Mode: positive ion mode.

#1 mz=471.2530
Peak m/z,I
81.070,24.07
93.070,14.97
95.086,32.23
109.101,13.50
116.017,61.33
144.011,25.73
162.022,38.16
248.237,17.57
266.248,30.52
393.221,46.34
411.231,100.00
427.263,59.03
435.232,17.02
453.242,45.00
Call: Ion formula probably C23H39N2O6S+. It comes off at 461 s.
Fragment ions: 81.070 C6H9+ | 93.070 C7H9+ | 95.086 C7H11+ | 109.101 C8H13+ | 116.017 C4H6NOS+ | 144.011 C5H6NO2S+ | 162.022 C5H8NO3S+ | 248.237 C17H30N+ | 266.248 C17H32NO+ | 393.221 C21H33N2O3S+ | 411.231 C21H35N2O4S+ | 427.263 C22H39N2O4S+ | 435.232 C23H35N2O4S+ | 453.242 C23H37N2O5S+

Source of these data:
Source given for the study: environmental samples
Acquired on: Q Exactive
Run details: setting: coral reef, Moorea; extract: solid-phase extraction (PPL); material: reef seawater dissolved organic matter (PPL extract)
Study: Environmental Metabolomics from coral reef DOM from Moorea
Keywords: DOM, Coral Reef, Moorea, Diossolved Organic Matter, Environmental Metabolomics
MassIVE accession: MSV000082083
